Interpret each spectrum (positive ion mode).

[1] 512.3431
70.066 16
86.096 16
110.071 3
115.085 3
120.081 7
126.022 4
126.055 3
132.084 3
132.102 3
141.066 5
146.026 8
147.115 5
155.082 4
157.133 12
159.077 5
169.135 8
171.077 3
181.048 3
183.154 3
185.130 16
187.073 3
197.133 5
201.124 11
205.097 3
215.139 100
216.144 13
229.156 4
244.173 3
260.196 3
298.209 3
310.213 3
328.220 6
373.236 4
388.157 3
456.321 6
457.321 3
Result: Fragments: 215.139 C10H19N2O3+, 86.096 C5H12N+, 70.066 C4H8N+. Likely formula C25H45N5O6 ([M+H]+, ion C25H46N5O6+). (p = 0.71). tR 225 s.
Candidates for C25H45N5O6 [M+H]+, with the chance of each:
  4% CCC(C)C(NC(=O)C(C)N)C(=O)NC(CC(C)C)C(=O)N1CCCC1C(=O)NC(C(=O)O)C(C)C (in silico)
  4% CC(C)CC(NC(=O)C(C)N)C(=O)NC(CC(C)C)C(=O)N1CCCC1C(=O)NC(C(=O)O)C(C)C (in silico)
  3% CCC(C)C(NC(=O)C(C)N)C(=O)NC(C(=O)N1CCCC1C(=O)NC(C(=O)O)C(C)C)C(C)CC (in silico)
  89% other

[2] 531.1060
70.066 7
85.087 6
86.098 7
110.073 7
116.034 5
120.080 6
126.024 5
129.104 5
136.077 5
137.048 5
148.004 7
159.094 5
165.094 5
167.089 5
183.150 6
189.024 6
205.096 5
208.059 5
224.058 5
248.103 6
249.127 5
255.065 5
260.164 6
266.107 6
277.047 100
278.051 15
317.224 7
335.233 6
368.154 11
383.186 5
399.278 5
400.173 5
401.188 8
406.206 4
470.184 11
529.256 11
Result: The ion is C30H20NaO8+. This scan alone may not settle the call. (p = 0.97). tR 244 s.

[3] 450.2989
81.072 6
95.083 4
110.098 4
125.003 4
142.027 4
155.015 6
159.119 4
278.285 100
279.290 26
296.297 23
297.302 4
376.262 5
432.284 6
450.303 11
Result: Tentative composition C22H45NO6P+. Likely class: Glycerophospholipids. (p = 0.77). tR 396 s.

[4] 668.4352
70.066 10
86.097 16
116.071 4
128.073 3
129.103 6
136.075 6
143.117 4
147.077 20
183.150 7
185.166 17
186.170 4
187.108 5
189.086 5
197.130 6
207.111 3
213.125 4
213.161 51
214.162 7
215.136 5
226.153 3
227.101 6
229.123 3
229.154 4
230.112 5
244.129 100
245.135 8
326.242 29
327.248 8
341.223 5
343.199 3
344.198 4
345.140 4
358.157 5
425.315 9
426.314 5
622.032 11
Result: Main product ions: 326.242 C12H32N5O5+, 244.129 C10H18N3O4+, 213.161 C11H21N2O2+, 185.166 C10H21N2O+, 147.077 C5H11N2O3+, 86.097 C5H12N+. Likely formula C32H57N7O8 ([M+H]+, ion C32H58N7O8+). (p = 0.88). tR 209 s.

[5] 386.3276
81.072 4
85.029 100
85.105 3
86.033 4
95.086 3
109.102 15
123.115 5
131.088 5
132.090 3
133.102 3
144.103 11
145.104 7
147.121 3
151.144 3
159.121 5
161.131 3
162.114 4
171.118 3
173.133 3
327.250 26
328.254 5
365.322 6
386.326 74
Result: Tentative composition C22H44NO4+. This scan alone may not settle the call. (p = 0.83). tR 375 s.

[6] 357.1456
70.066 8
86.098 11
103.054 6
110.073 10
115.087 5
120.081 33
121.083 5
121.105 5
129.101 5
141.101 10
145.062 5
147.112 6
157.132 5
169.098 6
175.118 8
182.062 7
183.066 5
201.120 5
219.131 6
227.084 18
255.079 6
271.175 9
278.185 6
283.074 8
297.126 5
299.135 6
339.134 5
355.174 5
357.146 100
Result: By mass alone: 120.081 C8H10N+, 115.087 C5H11N2O+, 70.066 C4H8N+. Commonly read as 120.081 (phenylalanine immonium), 70.066 (proline immonium), though other structures fit. No confident formula. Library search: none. tR 208 s.

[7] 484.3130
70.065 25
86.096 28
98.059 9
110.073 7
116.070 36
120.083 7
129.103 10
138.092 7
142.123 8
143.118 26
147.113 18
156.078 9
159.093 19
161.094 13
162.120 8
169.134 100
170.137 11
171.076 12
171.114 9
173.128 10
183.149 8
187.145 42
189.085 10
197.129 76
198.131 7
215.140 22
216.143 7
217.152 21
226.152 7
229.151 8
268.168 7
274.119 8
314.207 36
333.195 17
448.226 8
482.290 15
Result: Tentative composition C23H42N5O6+. (p = 0.59). tR 212 s.
Candidates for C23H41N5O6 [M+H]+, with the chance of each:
  10% CCC(C)C1NC(=O)C(C(C)C)NC(=O)C(C(C)O)N(C)C(=O)C(C(C)C)NC(=O)CNC1=O (in silico)
  90% other

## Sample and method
Source: Acinonyx jubatus
Instrument: maXis
Material: feces
Health: unhealthy (liver necrosis syndrome or other condition)
Dataset: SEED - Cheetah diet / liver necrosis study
